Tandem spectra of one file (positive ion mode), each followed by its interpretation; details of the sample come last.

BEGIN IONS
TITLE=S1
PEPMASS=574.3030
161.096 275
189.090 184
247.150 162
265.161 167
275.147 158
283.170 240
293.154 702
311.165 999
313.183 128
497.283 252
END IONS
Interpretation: Ranked ion formulas (unconfirmed): C26H49NNaO9S+, score 0.10. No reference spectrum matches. RT = 503 s

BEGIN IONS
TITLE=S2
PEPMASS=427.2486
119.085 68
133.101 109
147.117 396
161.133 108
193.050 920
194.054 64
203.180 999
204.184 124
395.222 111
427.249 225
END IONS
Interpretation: The ion is C26H35O5+. RT = 508 s

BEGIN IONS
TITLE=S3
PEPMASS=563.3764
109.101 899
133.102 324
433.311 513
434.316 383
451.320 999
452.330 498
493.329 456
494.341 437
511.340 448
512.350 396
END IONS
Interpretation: Low-mass fragments fit 109.101 C8H13+. Formula: undetermined. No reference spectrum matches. RT = 512 s

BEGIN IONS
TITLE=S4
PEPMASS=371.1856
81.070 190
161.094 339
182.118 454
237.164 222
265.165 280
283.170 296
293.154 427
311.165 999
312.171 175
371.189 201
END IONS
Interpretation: The ion is C22H27O5+. RT = 513 s

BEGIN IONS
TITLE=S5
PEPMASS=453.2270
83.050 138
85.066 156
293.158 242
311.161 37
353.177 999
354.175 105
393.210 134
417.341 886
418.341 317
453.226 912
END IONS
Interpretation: Tentative composition C27H33O6+. Another ion of the same compound would help confirm this. RT = 514 s

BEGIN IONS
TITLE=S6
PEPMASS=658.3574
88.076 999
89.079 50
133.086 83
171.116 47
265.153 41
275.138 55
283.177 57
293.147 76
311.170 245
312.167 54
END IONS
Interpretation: Low-mass fragments fit 88.076 C4H10NO+. Formula: undetermined. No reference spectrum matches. RT = 515 s

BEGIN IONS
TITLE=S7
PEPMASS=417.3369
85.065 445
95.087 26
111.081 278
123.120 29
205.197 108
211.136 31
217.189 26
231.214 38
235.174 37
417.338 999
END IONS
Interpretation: Low-mass fragments fit 85.065 C5H9O+. Formula: undetermined. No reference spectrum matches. RT = 515 s

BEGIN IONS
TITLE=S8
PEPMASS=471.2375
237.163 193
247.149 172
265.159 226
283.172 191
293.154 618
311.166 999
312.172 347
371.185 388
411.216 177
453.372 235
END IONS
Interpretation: Tentative composition C27H35O7+. RT = 516 s

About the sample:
Source: Euphorbia segetalis
Instrument: Maxis II q-TOF
Preparation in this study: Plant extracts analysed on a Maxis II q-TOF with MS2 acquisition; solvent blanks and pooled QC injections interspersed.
Title: Various plant parts
Tags: Euphorbia, LC-MS
Accession: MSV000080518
